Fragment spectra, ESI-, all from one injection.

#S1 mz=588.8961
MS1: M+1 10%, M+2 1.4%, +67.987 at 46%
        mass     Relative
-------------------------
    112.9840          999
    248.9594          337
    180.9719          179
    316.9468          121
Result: Reads as inorganic or metal-containing ion. Estimated probability 0.80. Eluted at 475 s. CE 30.

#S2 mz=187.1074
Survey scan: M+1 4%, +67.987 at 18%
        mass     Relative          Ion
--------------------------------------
    187.1076          999 C8H15N2O3- precursor
    143.1175          603 C7H15N2O- loss of CO2
    130.0858          395 C6H12NO2- loss of C2H3NO
     73.0390          153   C2H5N2O-
     88.0392           52 C3H6NO2- loss of C5H9NO
    116.0695           50
     99.0963           29
Result: Tentatively Gly-Leu, CC(C)CC(NC(=O)CN)C(=O)O or a related isomer (C8H16N2O3, [M-H]-). Likely class: Carboxylic acids and derivatives. Estimated probability 0.59. Eluted at 475 s. CE 30.
Possible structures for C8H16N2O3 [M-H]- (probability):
- Gly-Leu, CC(C)CC(NC(=O)CN)C(=O)O (0.59)
- Gly-Ile, CCC(C)C(NC(=O)CN)C(=O)O (0.09)
- something else (0.32)

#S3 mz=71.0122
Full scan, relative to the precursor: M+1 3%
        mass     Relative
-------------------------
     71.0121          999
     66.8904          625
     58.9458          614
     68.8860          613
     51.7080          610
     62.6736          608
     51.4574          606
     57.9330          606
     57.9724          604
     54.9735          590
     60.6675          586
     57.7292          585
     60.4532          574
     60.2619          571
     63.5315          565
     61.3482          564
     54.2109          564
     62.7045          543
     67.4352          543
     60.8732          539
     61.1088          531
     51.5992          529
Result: Reads as inorganic or metal-containing ion. Estimated probability 0.65. Eluted at 475 s. CE 30.

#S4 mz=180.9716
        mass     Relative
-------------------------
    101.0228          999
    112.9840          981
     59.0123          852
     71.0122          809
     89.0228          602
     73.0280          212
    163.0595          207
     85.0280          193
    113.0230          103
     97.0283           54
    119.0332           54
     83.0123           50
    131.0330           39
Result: No confident match or formula. The spectrum may be mixed. Eluted at 476 s. CE 30.

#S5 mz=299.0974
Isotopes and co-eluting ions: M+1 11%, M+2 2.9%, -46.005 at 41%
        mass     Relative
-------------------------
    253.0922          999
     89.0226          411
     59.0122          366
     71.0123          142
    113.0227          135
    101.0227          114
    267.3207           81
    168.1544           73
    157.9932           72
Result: Composition C10H19O10-; not identified further. Eluted at 476 s. CE 30.

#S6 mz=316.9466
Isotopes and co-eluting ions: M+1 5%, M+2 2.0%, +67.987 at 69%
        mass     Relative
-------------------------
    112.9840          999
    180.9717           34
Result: Reads as salt cluster ion (C5H5O10Na4-). Estimated probability 0.89. Eluted at 476 s. CE 30.

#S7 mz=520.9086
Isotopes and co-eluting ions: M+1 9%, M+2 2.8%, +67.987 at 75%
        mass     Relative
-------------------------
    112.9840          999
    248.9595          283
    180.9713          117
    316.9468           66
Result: Reads as inorganic or metal-containing ion. Estimated probability 0.80. Eluted at 478 s. CE 30.

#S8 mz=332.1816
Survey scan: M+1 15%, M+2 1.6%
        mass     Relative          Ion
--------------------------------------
    288.1555          999
     74.0232          849   C2H4NO2-
    244.1290          761
    332.1813          577 C14H26N3O6- precursor
    200.1394          526 C9H18N3O2-
    169.0970          221 C8H13N2O2-
    143.1172          153  C7H15N2O-
    213.1230          145 C10H17N2O3-
    117.0652          114  C4H9N2O2-
    118.0491           62   C4H8NO3-
    141.1018           59  C7H13N2O-
    187.1075           56 C8H15N2O3-
    200.9947           51
    226.1552           41
    140.0704           35
    109.8618           33
     73.0390           31
Result: Likely formula C14H27N3O6 ([M-H]-, ion C14H26N3O6-). Likely class: Polypeptides. Estimated probability 1.00. Eluted at 479 s. CE 30.

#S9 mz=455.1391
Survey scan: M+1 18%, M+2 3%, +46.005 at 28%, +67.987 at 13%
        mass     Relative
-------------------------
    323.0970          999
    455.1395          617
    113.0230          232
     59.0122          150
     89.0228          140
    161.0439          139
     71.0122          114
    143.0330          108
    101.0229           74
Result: Mass differences fit C5H8O4 to 323.0970. Fragments with one fitting formula: 113.0230 C5H5O3-, 101.0229 C4H5O3-, 89.0228 C3H5O3-. Commonly read as 113.0230 (hexuronic acid or hexose fragment), though other structures fit. Ranked ion formulas (unconfirmed): C18H23N4O10- (score 0.25, explains 94%). Eluted at 480 s. CE 30.

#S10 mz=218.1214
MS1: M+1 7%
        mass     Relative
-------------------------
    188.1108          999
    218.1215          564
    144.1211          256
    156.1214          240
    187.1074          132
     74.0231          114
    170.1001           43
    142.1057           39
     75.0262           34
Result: Composition C9H17N2O4-; not identified further. What was isolated is the M+1 isotope of that ion. Eluted at 481 s. CE 30.

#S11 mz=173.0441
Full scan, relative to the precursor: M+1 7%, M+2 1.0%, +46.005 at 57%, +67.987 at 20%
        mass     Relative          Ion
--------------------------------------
    173.0440          999 C7H9O5- precursor
    154.9458          467
     93.0330          419 C6H5O- loss of CH4O4
    113.0227          141 C5H5O3- loss of C2H4O2
     69.0330          122     C4H5O-
    111.0433           84 C6H7O2- loss of CH2O3
     99.0435           72 C5H7O2- loss of C2H2O3
    116.0701           71
    129.1016           58
     71.0121           21
     83.0483           16
    155.0325           16
Result: Composition C7H9O5-; not identified further. Estimated probability 0.92. Eluted at 481 s. CE 30.

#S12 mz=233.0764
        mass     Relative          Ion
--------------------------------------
    173.0438          999 C7H9O5- loss of CH4N2O
     59.0123          790    C2H3O2-
     93.0329          713     C6H5O-
    173.0561          450 C6H9N2O4- loss of C2H4O2
    203.0662          403 C7H11N2O5- loss of CH2O
     74.0232          244   C2H4NO2-
     87.0549          228   C3H7N2O-
    141.0655          228 C6H9N2O2- loss of C2H4O4
     87.0072          216    C3H3O3-
    104.0338          180   C3H6NO3-
    111.0436          172    C6H7O2-
    191.0552          166 C7H11O6- loss of CH2N2
     99.0546          132   C4H7N2O-
    129.0655          118  C5H9N2O2-
    146.0438          117 C5H8NO4- loss of C3H5NO2
    155.0333          105 C7H7O4- loss of CH6N2O2
     60.9914           90
    188.9414           83
    117.0648           80
    214.9126           47
    176.9413           40
     71.0121           38
    100.9246           37
    159.0754           34
    117.9274           32
    116.0331           31
    129.0181           30
Result: Tentative composition C8H13N2O6-. This ion alone may not settle the call. Estimated probability 0.64. The spectrum may be mixed. Eluted at 482 s. CE 30.

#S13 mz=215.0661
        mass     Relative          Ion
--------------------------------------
    185.0553          999 C7H9N2O4- loss of CH2O
    141.0653          611 C6H9N2O2- loss of C2H2O3
    153.0654          389 C7H9N2O2- loss of CH2O3
    215.0669          229 C8H11N2O5- precursor
    128.0337          119 C5H6NO3- loss of C3H5NO2
    171.0758          109 C7H11N2O3- loss of CO2
     82.0281          101    C4H4NO-
Result: Likely O=C1CCC(C(=O)NC(CO)C(=O)O)N1 or a close isomer (C8H12N2O5, [M-H]-). Likely class: Carboxylic acids and derivatives. Estimated probability 0.72. The spectrum may be mixed. Eluted at 482 s. CE 30.
Possible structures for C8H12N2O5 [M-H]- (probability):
- O=C1CCC(C(=O)NC(CO)C(=O)O)N1 (0.72)
- something else (0.28)

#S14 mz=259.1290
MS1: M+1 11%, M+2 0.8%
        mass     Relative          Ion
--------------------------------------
    130.0857          999  C6H12NO2-
    259.1289          921 C11H19N2O5- precursor
    215.1388          521 C10H19N2O3- loss of CO2
    128.0338          460   C5H6NO3-
    241.1182          398 C11H17N2O4- loss of H2O
    171.1488          276 C9H19N2O- loss of C2O4
    102.0545          140   C4H8NO2-
    197.1283          134 C10H17N2O2- loss of CH2O3
    129.1016           95  C6H13N2O-
    146.0441           40   C5H8NO4-
     96.9586           34
Result: Tentatively Leu-Glu, CC(C)CC(N)C(=O)NC(CCC(=O)O)C(=O)O or a related isomer (C11H20N2O5, [M-H]-). Likely class: Carboxylic acids and derivatives. Estimated probability 0.69. Eluted at 482 s. CE 30.
Possible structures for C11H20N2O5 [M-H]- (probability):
- Leu-Glu, CC(C)CC(N)C(=O)NC(CCC(=O)O)C(=O)O (0.10)
- Isoleucylglutamate, CCC(C)C(N)C(=O)NC(CCC(=O)O)C(=O)O (0.07)
- something else (0.83)

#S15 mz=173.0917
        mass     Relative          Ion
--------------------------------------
    173.0916          999 C7H13N2O3- precursor
    129.1017          935 C6H13N2O- loss of CO2
    116.0701          696 C5H10NO2- loss of C2H3NO
     93.0330          580 C6H5O- loss of CH8N2O2
    154.9458          426
     69.0331          219     C4H5O-
     73.0391          186   C2H5N2O-
    113.0227          182 C5H5O3- loss of C2H8N2
    111.0436          127 C6H7O2- loss of CH6N2O
     99.0438          112 C5H7O2- loss of C2H6N2O
Result: Tentatively Gly-Val, CC(C)C(NC(=O)CN)C(=O)O or a related isomer (C7H14N2O3, [M-H]-). Likely class: Carboxylic acids and derivatives. Estimated probability 0.56. The spectrum may be mixed. Eluted at 483 s. CE 30.
Possible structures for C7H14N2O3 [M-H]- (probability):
- Gly-Val, CC(C)C(NC(=O)CN)C(=O)O (0.23)
- Glycylnorvaline, CCCC(NC(=O)CN)C(=O)O (0.04)
- something else (0.73)

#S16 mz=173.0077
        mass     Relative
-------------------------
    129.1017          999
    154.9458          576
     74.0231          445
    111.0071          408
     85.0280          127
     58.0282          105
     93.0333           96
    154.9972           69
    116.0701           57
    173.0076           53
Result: Likely formula C6H6O6 ([M-H]-, ion C6H5O6-). Much of the strong signal is not assigned to this ion. The spectrum may be mixed. Eluted at 486 s. CE 30.

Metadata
Organism or sample type: Homo sapiens
Instrument: Thermo Q Exactive Plus Orbitrap
Material: jejunum lumen supernatant
Method: HILIC, negative mode
Time: time point 10
This injection: factor: Time point 10
Data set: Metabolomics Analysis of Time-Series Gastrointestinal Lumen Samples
